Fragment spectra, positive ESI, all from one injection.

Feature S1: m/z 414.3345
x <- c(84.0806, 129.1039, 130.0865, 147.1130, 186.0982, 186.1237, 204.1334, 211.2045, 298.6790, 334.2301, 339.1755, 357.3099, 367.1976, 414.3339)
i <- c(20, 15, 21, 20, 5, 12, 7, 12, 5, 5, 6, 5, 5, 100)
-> Ion formula probably C22H44N3O4+. Observed at 3.1 min.
Chance of each structure for C22H43N3O4 [M+H]+: CCCCCCCCCCCCCC(=O)NCC(=O)NC(CCCCN)C(=O)O (in silico) (13%) | not listed (87%)
Fragment ions: 414.3339: precursor | 186.1237: C8H16N3O2+ | 147.1130: C6H15N2O2+ | 130.0865: C6H12NO2+ | 129.1039: C6H13N2O+ | 84.0806: C5H10N+

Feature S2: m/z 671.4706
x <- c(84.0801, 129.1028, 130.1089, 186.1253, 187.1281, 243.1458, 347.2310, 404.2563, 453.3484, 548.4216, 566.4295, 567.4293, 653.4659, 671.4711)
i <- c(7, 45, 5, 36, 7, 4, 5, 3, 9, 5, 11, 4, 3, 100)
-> C33H63N6O8+; most likely C33H62N6O8 as [M+H]+. No structure assigned. Observed at 3.1 min.
Fragment ions: 671.4711: precursor | 653.4659: C33H61N6O7+ | 567.4293: C29H55N6O5+ | 566.4295: C30H56N5O5+ | 404.2563: C17H34N5O6+ | 347.2310: C15H31N4O5+ | 243.1458: C10H19N4O3+ | 186.1253: C8H16N3O2+ | 129.1028: C6H13N2O+ | 84.0801: C5H10N+

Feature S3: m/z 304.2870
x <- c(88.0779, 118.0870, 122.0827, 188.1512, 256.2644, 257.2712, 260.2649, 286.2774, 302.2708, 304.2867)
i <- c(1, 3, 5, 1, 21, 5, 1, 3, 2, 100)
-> [M+H]+ of C17H37NO3; a weak lead is N,N-bis(2-hydroxyethyl)tridecan-1-amine oxide, CCCCCCCCCCCCC[N+]([O-])(CCO)CCO or something close to it. Likely class: Organonitrogen compounds. Observed at 3.2 min.
Chance of each structure for C17H37NO3 [M+H]+: N,N-bis(2-hydroxyethyl)tridecan-1-amine oxide, CCCCCCCCCCCCC[N+]([O-])(CCO)CCO (39%) | not listed (61%)
Fragment ions: 304.2867: precursor | 286.2774: C17H36NO2+ | 256.2644: C16H34NO+ | 122.0827: C4H12NO3+ | 118.0870: C5H12NO2+ | 88.0779: C4H10NO+

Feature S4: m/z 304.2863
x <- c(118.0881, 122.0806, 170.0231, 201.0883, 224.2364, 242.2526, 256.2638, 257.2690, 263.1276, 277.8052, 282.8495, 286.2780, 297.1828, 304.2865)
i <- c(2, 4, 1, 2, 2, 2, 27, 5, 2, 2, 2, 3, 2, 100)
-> Ion formula probably C17H38NO3+. Observed at 3.2 min.
Fragment ions: 304.2865: precursor | 286.2780: C17H36NO2+ | 256.2638: C16H34NO+ | 122.0806: C4H12NO3+ | 118.0881: C5H12NO2+

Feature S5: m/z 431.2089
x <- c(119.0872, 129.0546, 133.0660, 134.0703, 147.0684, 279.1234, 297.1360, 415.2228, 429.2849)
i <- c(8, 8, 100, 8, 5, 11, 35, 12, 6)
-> Ion formula probably C24H31O7+. Observed at 3.3 min.
Fragment ions: 297.1360: C15H21O6+ | 279.1234: C15H19O5+ | 133.0660: C9H9O+ | 129.0546: C6H9O3+ | 119.0872: C9H11+

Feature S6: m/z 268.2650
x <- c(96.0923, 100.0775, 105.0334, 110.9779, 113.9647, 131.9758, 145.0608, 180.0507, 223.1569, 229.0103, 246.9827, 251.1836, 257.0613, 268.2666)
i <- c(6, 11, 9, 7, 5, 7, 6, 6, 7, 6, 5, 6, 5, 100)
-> Ion formula probably C17H34NO+. Another ion of the same compound would help confirm this. Observed at 3.3 min.

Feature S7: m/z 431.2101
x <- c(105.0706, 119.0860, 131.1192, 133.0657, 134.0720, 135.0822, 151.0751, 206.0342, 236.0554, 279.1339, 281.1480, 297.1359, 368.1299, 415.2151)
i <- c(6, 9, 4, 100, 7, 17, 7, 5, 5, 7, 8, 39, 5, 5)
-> Ion formula probably C24H31O7+. A better scan would help confirm this. Observed at 3.3 min.
Fragment ions: 297.1359: C15H21O6+ | 151.0751: C9H11O2+ | 135.0822: C9H11O+ | 133.0657: C9H9O+ | 119.0860: C9H11+ | 105.0706: C8H9+

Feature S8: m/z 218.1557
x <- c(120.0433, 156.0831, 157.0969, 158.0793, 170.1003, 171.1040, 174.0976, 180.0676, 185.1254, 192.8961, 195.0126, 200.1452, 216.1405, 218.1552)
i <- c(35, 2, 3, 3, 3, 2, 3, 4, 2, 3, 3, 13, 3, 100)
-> Ion formula probably C14H20NO+. A better scan would help confirm this. Observed at 3.3 min.

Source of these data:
Organism or sample type: Mus musculus
Instrument: Bruker impact HD (Q-TOF)
Preparation in this study: Untargeted LC-MS/MS on a Bruker impact HD Q-TOF of extracts from maternal and fetal tissues, serum, urine, feces and cecal content.
Material: fetal brain
Time: embryonic day 17.5
Title: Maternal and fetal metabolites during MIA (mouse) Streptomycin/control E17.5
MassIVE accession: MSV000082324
